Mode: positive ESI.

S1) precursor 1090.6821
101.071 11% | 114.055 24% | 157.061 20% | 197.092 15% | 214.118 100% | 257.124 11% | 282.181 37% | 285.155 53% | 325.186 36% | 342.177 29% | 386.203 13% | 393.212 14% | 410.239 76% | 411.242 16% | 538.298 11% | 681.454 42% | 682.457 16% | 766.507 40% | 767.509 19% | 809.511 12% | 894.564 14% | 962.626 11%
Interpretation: Small ions: 157.061 C6H9N2O3+, 114.055 C5H8NO2+, 101.071 C4H9N2O+. Elutes at 8.4 min.

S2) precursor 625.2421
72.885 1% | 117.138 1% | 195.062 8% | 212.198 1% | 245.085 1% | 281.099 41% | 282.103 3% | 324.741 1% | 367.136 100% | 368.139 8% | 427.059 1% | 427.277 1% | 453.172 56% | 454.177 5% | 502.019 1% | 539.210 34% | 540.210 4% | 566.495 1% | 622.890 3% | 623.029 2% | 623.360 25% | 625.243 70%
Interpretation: [M+Na]+ of C28H42O14; best candidate, uncertain: CC1CC(=O)OC(C)CC(=O)OC(C)CC(=O)OC(C)CC(=O)OC(C)CC(=O)OC(C)CC(=O)OC(C)CC(=O)O1. Class: Carboxylic acids and derivatives. (p = 0.57). Elutes at 8.4 min.
Chance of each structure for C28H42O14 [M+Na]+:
CC1CC(=O)OC(C)CC(=O)OC(C)CC(=O)OC(C)CC(=O)OC(C)CC(=O)OC(C)CC(=O)OC(C)CC(=O)O1: 0.57
CCC1OC(=O)C(CC)OC(=O)C(CC)OC(=O)C(CC)OC(=O)C(CC)OC(=O)C(CC)OC(=O)C(CC)OC1=O: 0.06
not listed: 0.37
Peak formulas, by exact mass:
625.243 C28H42NaO14+ (precursor)
367.136 C16H24NaO8+
281.099 C12H18NaO6+
195.062 C8H12NaO4+

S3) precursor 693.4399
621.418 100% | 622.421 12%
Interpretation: Ion C33H66NaO13+, likely [M+Na]+ of C33H66O13; structure open. Another ion of the same compound would help confirm this. (p = 0.88). Elutes at 8.1 min.

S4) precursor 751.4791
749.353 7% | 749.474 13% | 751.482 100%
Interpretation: Best ion formula, uncertain: C36H72NaO14+. Another ion of the same compound would help confirm this. Elutes at 8.7 min.

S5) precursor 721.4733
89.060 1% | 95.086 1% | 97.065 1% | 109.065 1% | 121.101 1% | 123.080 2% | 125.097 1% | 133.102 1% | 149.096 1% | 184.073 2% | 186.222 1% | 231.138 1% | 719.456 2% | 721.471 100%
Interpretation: Small ions: 149.096 C10H13O+, 133.102 C10H13+, 123.080 C8H11O+, 121.101 C9H13+, 109.065 C7H9O+, 97.065 C6H9O+, 95.086 C7H11+, 89.060 C4H9O2+. Commonly read as 89.060 (polyethylene glycol unit), though other structures fit. Elutes at 8.4 min.

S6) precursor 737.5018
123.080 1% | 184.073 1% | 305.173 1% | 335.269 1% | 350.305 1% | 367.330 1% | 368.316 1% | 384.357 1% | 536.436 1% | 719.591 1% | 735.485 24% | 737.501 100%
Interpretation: Best ion formula, uncertain: C36H74NaO13+. Another ion of the same compound would help confirm this. Elutes at 8.8 min.

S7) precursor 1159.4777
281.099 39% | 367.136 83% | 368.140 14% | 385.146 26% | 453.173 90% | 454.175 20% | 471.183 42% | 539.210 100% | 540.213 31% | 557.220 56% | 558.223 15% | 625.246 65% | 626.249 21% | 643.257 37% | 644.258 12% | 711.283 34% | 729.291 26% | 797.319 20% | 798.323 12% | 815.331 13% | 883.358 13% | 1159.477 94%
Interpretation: Ion C52H80NaO27+, likely [M+Na]+ of C52H80O27; structure open. (p = 0.82). Elutes at 8.9 min.
Chance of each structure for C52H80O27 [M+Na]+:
CC(O)CC(=O)OC(C)CC(=O)OC(C)CC(=O)OC(C)CC(=O)OC(C)CC(=O)OC(C)CC(=O)OC(C)CC(=O)OC(C)CC(=O)OC(C)CC(=O)OC(C)CC(=O)OC(C)CC(=O)OC(C)CC(=O)OC(C)CC(=O)O (in silico): 0.18
not listed: 0.82
Peak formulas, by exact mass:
1159.477 C52H80NaO27+ (precursor)
798.323 C36H55NaO18+•
729.291 C32H50NaO17+
385.146 C16H26NaO9+
367.136 C16H24NaO8+
281.099 C12H18NaO6+

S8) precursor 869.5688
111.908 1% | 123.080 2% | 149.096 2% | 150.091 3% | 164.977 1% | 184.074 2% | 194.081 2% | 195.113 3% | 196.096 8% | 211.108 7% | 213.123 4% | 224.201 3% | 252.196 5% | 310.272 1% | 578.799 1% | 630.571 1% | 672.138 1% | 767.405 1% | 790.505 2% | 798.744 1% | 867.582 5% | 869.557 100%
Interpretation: Small ions: 150.091 C9H12NO+, 149.096 C10H13O+. Elutes at 8.3 min.

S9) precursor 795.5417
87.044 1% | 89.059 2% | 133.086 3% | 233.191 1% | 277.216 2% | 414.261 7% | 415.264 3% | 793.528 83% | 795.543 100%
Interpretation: Best ion formula, uncertain: C39H80NaO14+. Another ion of the same compound would help confirm this. Elutes at 9.0 min.

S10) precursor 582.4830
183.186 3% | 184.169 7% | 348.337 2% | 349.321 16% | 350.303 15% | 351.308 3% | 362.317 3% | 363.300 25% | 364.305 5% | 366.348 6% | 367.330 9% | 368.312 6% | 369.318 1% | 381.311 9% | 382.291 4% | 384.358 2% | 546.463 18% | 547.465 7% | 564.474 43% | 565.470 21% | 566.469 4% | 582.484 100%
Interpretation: Best ion formula, uncertain: C33H64N3O5+. (p = 0.60). Elutes at 8.3 min.
Peak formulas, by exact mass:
582.484 C33H64N3O5+ (precursor)
564.474 C33H62N3O4+ loss of H2O
546.463 C33H60N3O3+ loss of 2 H2O
384.358 C22H46N3O2+
381.311 C22H41N2O3+
367.330 C22H43N2O2+
366.348 C22H44N3O+
363.300 C22H39N2O2+
362.317 C22H40N3O+
349.321 C22H41N2O+
184.169 C11H22NO+
183.186 C11H23N2+

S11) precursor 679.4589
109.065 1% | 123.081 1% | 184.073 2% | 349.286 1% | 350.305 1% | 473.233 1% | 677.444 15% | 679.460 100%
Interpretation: Best ion formula, uncertain: C33H68NaO12+. Another ion of the same compound would help confirm this. Elutes at 8.3 min.

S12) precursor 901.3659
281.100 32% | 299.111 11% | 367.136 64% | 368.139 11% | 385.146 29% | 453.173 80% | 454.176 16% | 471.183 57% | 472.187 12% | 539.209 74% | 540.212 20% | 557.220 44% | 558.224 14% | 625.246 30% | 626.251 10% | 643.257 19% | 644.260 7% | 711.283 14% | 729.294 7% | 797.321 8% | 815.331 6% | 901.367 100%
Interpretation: Likely CC(O)CC(=O)OC(C)CC(=O)OC(C)CC(=O)OC(C)CC(=O)OC(C)CC(=O)OC(C)CC(=O)OC(C)CC(=O)OC(C)CC(=O)OC(C)CC(=O)OC(C)CC(=O)O (C40H62O21, [M+Na]+). Class: Carboxylic acids and derivatives. (p = 0.75). Elutes at 8.5 min.
Chance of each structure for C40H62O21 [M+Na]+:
CC(O)CC(=O)OC(C)CC(=O)OC(C)CC(=O)OC(C)CC(=O)OC(C)CC(=O)OC(C)CC(=O)OC(C)CC(=O)OC(C)CC(=O)OC(C)CC(=O)OC(C)CC(=O)O: 0.75
not listed: 0.25
Peak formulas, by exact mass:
901.367 C40H62NaO21+ (precursor)
385.146 C16H26NaO9+
367.136 C16H24NaO8+
281.100 C12H18NaO6+

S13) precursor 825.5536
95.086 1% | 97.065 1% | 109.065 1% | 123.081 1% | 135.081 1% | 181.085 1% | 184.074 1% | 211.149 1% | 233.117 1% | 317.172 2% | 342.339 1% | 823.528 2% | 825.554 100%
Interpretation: Small ions: 135.081 C9H11O+, 123.081 C8H11O+, 109.065 C7H9O+, 97.065 C6H9O+. Elutes at 8.5 min.

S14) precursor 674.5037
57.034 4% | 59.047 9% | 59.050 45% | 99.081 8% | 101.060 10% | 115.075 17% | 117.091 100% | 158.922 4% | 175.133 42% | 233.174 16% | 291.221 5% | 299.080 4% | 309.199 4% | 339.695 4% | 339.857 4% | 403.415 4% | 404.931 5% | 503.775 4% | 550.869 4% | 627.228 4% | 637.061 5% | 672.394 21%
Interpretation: Likely PPG (11), CC(O)COC(C)COC(C)COC(C)COC(C)COC(C)COC(C)COC(C)COC(C)COC(C)COC(C)CO (C33H68O12, [M+NH4]+). (p = 0.85). Elutes at 8.0 min.
Chance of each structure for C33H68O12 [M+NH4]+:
PPG (11), CC(O)COC(C)COC(C)COC(C)COC(C)COC(C)COC(C)COC(C)COC(C)COC(C)COC(C)CO: 0.85
not listed: 0.15
Peak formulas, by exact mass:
233.174 C12H25O4+
175.133 C9H19O3+
117.091 C6H13O2+
115.075 C6H11O2+
101.060 C5H9O2+
99.081 C6H11O+
59.050 C3H7O+

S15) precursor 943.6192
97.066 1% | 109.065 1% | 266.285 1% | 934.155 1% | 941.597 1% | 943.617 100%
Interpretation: Best ion formula, uncertain: C45H92NaO18+. Another ion of the same compound would help confirm this. Elutes at 8.1 min.

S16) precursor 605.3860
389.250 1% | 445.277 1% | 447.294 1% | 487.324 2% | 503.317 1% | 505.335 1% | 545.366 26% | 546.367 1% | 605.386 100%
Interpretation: Best ion formula, uncertain: C29H58NaO11+. (p = 0.50). Elutes at 8.5 min.
Chance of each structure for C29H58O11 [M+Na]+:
CC(=O)OC(C)COC(C)COC(C)COC(C)COC(C)COC(C)COC(C)COC(C)COC(C)CO (in silico): 0.14
not listed: 0.86
Peak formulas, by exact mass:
605.386 C29H58NaO11+ (precursor)
545.366 C27H54NaO9+ loss of C2H4O2

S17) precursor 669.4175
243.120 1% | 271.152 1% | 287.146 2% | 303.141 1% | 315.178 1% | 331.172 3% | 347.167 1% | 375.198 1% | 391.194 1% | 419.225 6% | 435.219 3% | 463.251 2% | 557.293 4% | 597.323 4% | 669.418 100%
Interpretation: Best ion formula, uncertain: C34H62NaO11+. Another ion of the same compound would help confirm this. (p = 0.64). Elutes at 9.0 min.
Peak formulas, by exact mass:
669.418 C34H62NaO11+ (precursor)
597.323 C29H50NaO11+ loss of C5H12
557.293 C26H46NaO11+
375.198 C16H32NaO8+
347.167 C14H28NaO8+
331.172 C14H28NaO7+
315.178 C14H28NaO6+
303.141 C12H24NaO7+
287.146 C12H24NaO6+
271.152 C12H24NaO5+
243.120 C10H20NaO5+

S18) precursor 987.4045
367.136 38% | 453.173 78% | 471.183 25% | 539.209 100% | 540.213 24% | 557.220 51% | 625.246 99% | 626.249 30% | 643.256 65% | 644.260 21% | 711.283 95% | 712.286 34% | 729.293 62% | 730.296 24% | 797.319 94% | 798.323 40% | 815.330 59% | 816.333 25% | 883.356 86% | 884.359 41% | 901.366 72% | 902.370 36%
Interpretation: Ion C44H68NaO23+, likely [M+Na]+ of C44H68O23; structure open. (p = 0.93). Elutes at 8.8 min.
Chance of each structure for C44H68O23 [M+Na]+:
CC(O)CC(=O)OC(C)CC(=O)OC(C)CC(=O)OC(C)CC(=O)OC(C)CC(=O)OC(C)CC(=O)OC(C)CC(=O)OC(C)CC(=O)OC(C)CC(=O)OC(C)CC(=O)OC(C)CC(=O)O (in silico): 0.20
not listed: 0.80
Peak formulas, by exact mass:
902.370 C40H63NaO21+•
367.136 C16H24NaO8+

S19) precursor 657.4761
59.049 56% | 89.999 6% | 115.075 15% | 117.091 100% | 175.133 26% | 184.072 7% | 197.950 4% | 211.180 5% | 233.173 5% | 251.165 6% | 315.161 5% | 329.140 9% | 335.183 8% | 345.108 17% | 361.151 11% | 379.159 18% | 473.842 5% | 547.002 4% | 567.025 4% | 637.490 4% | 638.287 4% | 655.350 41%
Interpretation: Likely PPG (11), CC(O)COC(C)COC(C)COC(C)COC(C)COC(C)COC(C)COC(C)COC(C)COC(C)COC(C)CO (C33H68O12, [M+H]+). (p = 0.83). Elutes at 8.0 min.
Chance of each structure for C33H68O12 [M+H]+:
PPG (11), CC(O)COC(C)COC(C)COC(C)COC(C)COC(C)COC(C)COC(C)COC(C)COC(C)COC(C)CO: 0.83
not listed: 0.17
Peak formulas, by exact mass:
233.173 C12H25O4+
175.133 C9H19O3+
117.091 C6H13O2+
115.075 C6H11O2+
59.049 C3H7O+

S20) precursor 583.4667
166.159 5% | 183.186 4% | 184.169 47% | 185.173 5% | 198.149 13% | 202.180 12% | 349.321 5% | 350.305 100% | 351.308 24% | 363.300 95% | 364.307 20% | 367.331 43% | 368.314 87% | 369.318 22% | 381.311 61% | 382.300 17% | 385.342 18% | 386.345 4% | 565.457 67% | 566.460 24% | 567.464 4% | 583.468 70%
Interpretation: Losses from the precursor: H2O to 565.457. Small ions: 166.159 C11H20N+. Elutes at 8.8 min.

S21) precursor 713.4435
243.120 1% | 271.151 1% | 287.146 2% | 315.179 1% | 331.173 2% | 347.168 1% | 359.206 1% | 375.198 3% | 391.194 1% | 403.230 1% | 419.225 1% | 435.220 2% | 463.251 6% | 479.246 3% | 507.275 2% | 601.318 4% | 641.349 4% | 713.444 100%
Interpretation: [M+Na]+ of C36H66O12; best candidate, uncertain: Octoxynol-11, CC(C)(C)CC(C)(C)c1ccc(OCCOCCOCCOCCOCCOCCOCCOCCOCCOCCOCCO)cc1. Class: Benzene and substituted derivatives. (p = 0.52). Elutes at 9.0 min.
Chance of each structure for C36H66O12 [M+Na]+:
Octoxynol-11, CC(C)(C)CC(C)(C)c1ccc(OCCOCCOCCOCCOCCOCCOCCOCCOCCOCCOCCO)cc1: 0.52
not listed: 0.48
Peak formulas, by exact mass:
713.444 C36H66NaO12+ (precursor)
641.349 C31H54NaO12+ loss of C5H12
601.318 C28H50NaO12+
507.275 C22H44NaO11+
403.230 C18H36NaO8+
375.198 C16H32NaO8+
359.206 C18H31O7+
331.173 C14H28NaO7+
287.146 C12H24NaO6+
271.151 C12H24NaO5+
243.120 C10H20NaO5+

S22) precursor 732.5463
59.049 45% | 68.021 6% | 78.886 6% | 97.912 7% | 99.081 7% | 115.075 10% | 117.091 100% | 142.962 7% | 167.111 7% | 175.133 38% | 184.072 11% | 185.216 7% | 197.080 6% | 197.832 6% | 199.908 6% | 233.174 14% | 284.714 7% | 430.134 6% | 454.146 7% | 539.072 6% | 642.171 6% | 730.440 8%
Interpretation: Tentatively PPG (12), CC(O)COC(C)COC(C)COC(C)COC(C)COC(C)COC(C)COC(C)COC(C)COC(C)COC(C)COC(C)CO or a related isomer (C36H74O13, [M+NH4]+). Class: Organooxygen compounds. (p = 0.65). Elutes at 8.6 min.
Chance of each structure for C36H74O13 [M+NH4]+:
PPG (12), CC(O)COC(C)COC(C)COC(C)COC(C)COC(C)COC(C)COC(C)COC(C)COC(C)COC(C)COC(C)CO: 0.43
not listed: 0.57
Peak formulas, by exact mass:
233.174 C12H25O4+
197.080 C10H13O4+
184.072 C9H12O4+•
175.133 C9H19O3+
117.091 C6H13O2+
115.075 C6H11O2+
99.081 C6H11O+
59.049 C3H7O+

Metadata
MS platform: LTQ Orbitrap Elite
This injection: run type: blank; method: HCD 25 fragmentation
Study: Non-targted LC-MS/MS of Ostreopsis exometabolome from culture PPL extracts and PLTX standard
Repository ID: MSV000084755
